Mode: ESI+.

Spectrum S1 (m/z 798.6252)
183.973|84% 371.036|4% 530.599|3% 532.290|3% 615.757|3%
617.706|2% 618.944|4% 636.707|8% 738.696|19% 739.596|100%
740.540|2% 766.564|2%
Tentative composition C44H88NNaO7P+. What was isolated is the M+2 isotope of that ion. RT = 3755 s

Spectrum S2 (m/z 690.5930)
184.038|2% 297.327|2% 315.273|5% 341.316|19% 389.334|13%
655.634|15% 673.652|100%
Likely inorganic or metal-containing ion. This scan alone may not settle the call. RT = 3802 s

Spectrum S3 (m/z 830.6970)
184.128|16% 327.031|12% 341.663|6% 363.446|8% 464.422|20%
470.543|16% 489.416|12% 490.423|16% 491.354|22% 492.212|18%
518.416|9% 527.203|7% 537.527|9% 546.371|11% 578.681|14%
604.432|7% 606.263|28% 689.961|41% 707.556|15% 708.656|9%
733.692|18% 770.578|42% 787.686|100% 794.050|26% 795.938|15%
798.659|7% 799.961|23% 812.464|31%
Tentative composition C48H97NO7P+. This scan alone may not settle the call. RT = 3817 s

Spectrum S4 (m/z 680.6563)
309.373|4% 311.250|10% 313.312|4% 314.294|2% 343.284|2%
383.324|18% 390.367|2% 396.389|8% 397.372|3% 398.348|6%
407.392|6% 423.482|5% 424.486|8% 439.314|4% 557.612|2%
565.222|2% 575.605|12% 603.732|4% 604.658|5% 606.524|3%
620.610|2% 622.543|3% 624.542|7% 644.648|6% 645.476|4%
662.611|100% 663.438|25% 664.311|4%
Tentative composition C43H86NO4+. Much of the strong signal is not assigned to this ion. RT = 3838 s

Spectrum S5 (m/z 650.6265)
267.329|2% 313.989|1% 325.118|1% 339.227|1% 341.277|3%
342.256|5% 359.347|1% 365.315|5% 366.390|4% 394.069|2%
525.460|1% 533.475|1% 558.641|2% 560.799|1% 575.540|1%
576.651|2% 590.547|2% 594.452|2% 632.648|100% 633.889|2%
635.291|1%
Likely inorganic or metal-containing ion. This scan alone may not settle the call. RT = 3842 s

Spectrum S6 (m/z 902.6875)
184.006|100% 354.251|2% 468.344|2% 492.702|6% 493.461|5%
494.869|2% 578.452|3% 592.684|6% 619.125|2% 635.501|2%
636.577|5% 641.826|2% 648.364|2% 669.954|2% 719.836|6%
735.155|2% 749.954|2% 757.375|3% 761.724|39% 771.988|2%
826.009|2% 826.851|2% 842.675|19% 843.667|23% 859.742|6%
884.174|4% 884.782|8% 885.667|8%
Tentatively the lipid PS 44:1 (C50H96NO10P, [M+H]+). This scan alone may not settle the call. RT = 3847 s

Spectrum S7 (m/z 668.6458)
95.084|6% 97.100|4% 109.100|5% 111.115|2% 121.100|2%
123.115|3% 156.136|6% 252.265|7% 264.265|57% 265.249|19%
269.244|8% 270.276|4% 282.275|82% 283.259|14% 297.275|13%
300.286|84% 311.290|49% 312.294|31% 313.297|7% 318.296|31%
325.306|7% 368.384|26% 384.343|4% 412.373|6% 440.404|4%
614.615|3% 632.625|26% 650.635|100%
Mass differences fit H2O to 650.635, 2 H2O to 632.625. RT = 3882 s

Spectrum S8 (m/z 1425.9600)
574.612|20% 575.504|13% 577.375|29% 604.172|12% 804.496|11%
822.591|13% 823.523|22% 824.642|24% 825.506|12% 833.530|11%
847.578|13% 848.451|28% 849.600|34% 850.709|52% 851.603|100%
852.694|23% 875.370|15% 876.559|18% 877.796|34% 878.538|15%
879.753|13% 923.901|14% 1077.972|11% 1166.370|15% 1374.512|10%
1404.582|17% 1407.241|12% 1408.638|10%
Tentative composition C77H142NaO17P2+. What was isolated is the M+2 isotope of that ion. RT = 3897 s

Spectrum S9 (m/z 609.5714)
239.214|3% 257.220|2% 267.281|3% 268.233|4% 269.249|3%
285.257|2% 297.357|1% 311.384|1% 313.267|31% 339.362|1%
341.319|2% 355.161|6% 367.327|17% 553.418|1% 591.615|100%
Tentative composition C39H75O4+. What was isolated is the M+2 isotope of that ion. RT = 3918 s

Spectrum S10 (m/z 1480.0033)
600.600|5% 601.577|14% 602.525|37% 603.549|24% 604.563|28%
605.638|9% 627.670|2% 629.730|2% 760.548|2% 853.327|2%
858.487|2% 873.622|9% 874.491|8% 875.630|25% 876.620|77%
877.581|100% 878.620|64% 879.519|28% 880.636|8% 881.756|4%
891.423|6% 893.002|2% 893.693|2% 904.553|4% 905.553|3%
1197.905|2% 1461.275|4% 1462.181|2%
Tentative composition C81H148NaO17P2+. What was isolated is the M+2 isotope of that ion. RT = 3973 s

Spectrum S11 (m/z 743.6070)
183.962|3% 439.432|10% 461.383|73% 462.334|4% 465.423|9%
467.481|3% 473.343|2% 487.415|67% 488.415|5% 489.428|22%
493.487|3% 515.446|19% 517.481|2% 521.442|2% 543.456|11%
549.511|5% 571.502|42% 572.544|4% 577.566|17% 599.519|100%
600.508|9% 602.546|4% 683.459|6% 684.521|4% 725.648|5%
Tentative formulas, best first: C42H84N2O6P+ (score 0.33, explains 91%). RT = 4052 s

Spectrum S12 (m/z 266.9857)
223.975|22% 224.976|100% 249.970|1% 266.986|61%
Likely inorganic or metal-containing ion. RT = 4062 s

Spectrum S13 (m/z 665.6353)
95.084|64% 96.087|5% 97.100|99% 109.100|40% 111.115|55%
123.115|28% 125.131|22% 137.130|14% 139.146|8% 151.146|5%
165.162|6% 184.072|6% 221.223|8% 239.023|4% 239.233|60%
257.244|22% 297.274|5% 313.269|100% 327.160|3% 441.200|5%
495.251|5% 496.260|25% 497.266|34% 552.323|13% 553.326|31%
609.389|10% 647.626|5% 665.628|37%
Likely inorganic or metal-containing ion. This scan alone may not settle the call. RT = 4078 s

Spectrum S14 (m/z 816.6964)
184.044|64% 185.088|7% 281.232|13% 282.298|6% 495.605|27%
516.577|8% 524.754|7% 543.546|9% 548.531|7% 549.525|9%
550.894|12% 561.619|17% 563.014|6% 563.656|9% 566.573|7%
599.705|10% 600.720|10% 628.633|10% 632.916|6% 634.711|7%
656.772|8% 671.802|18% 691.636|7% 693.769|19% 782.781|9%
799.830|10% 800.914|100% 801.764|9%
Tentative composition C46H95N3O6P+. This scan alone may not settle the call. Much of the strong signal is not assigned to this ion. RT = 4108 s

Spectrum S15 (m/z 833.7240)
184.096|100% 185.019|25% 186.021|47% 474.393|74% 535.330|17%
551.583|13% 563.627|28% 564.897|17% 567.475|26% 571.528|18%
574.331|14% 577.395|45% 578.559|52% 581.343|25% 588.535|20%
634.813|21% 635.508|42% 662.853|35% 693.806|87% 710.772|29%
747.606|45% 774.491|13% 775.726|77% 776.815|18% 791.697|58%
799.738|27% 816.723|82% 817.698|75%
Tentative composition C46H98N4O6P+. This ion alone may not settle the call. RT = 4119 s

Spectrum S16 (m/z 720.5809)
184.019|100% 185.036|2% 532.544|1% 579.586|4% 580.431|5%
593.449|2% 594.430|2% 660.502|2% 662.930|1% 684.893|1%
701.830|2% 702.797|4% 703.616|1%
Tentative formulas, best first: C40H84NO5P2+ (score 0.08, explains 62%). RT = 4124 s

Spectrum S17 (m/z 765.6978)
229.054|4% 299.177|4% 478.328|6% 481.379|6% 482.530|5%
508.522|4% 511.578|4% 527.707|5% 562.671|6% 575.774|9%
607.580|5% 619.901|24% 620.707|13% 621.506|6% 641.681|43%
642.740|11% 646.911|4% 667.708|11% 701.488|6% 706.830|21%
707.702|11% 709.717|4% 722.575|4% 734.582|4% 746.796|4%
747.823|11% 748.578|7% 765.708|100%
Tentative composition C48H93O6+. This ion alone may not settle the call. RT = 4156 s

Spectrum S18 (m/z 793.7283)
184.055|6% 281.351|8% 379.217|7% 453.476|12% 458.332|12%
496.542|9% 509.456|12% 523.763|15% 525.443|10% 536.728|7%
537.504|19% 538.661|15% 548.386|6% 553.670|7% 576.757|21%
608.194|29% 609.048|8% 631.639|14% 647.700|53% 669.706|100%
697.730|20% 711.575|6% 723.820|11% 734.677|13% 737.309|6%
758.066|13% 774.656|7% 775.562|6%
Tentative composition C50H97O6+. RT = 4206 s

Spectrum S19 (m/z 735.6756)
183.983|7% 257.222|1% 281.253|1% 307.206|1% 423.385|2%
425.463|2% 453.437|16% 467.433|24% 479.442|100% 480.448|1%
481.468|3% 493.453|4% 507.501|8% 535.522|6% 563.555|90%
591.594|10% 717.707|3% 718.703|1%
Tentative composition C47H92O3P+. This scan alone may not settle the call. RT = 4210 s

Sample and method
Organism or sample type: Homo sapiens
Acquired on: LTQ Orbitrap Velos
Study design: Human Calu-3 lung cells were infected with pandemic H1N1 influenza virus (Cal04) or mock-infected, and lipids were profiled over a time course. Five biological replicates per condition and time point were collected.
Material: cultured lung cells, lipid extract
Strain: Calu-3
Extract: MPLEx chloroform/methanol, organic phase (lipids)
Treatment: pandemic H1N1 influenza virus (Cal04)
Method: lipidomics LC-MS/MS, positive mode, C18 column, LTQ Orbitrap Velos
Time: 24 h
Data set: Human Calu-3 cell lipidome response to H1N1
